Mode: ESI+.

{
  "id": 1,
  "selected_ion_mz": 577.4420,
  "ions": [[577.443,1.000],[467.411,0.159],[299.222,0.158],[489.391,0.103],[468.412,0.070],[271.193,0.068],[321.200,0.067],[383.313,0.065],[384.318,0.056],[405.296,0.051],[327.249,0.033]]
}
Best ion formula, uncertain: C33H62NaO6+. Observed at 708 s.
Fragment ions: m/z 299.222 C17H31O4+ | m/z 383.313 C21H44NaO4+ | m/z 405.296 C23H42NaO4+ | m/z 467.411 C29H55O4+ | m/z 489.391 C29H54NaO4+ | m/z 577.443 C33H62NaO6+ precursor

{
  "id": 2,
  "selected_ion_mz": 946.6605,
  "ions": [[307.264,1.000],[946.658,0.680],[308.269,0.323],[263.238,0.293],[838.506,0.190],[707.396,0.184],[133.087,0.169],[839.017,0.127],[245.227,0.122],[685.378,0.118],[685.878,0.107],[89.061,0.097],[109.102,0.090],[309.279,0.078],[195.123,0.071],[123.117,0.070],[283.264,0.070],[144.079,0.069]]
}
Low-mass fragments fit 123.117 C9H15+, 109.102 C8H13+. Observed at 711 s.

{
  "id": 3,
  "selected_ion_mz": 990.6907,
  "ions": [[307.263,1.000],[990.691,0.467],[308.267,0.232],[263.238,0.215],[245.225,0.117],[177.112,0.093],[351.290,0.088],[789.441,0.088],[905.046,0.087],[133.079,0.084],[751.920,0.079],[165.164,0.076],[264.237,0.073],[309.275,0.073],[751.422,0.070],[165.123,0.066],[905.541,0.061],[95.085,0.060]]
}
Low-mass fragments fit 165.164 C12H21+, 95.085 C7H11+. Observed at 733 s.

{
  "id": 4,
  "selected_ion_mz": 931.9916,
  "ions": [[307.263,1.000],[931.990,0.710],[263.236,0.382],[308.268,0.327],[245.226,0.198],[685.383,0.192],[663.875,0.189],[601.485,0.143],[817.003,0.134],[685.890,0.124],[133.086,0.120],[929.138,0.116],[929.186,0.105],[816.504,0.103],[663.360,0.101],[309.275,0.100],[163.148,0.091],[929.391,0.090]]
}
Low-mass fragments fit 163.148 C12H19+, 133.086 C6H13O3+. Observed at 720 s.

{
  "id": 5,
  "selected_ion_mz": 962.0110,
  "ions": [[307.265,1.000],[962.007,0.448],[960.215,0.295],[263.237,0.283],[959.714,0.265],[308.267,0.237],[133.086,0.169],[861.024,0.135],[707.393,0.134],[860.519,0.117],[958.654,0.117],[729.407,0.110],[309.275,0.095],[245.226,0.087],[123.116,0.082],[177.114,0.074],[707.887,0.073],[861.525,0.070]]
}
Low-mass fragments fit 133.086 C6H13O3+. Possible markers: 133.086 (polyethylene glycol unit). Observed at 714 s.

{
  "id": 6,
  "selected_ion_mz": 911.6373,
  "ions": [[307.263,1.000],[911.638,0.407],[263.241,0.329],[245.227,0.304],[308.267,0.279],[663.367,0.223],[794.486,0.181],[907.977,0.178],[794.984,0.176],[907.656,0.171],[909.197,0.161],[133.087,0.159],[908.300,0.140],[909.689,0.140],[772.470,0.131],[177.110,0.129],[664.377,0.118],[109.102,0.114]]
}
Low-mass fragments fit 133.087 C6H13O3+, 109.102 C8H13+. Possible markers: 133.087 (polyethylene glycol unit). Observed at 725 s.

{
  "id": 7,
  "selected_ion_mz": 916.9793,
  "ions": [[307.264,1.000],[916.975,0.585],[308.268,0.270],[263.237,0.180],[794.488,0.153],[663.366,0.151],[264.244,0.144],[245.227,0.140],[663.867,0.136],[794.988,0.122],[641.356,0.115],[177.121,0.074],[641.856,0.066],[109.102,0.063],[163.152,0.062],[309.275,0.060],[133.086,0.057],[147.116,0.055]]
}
Low-mass fragments fit 133.086 C6H13O3+, 109.102 C8H13+. Observed at 724 s.

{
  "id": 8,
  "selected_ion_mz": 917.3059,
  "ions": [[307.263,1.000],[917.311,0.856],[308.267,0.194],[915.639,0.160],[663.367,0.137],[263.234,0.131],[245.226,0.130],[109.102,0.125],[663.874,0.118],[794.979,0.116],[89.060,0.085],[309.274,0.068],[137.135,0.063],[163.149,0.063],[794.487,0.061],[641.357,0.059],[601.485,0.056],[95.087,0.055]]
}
Low-mass fragments fit 163.149 C12H19+, 109.102 C8H13+, 89.060 C4H9O2+. Observed at 731 s.

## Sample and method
Source given for the study: food metagenome
Instrument: maXis
Material: beverage
Extract: ethanol-water
Method: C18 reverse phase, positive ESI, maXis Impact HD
Dataset: GFOP - Food - Plate1-26;28
MassIVE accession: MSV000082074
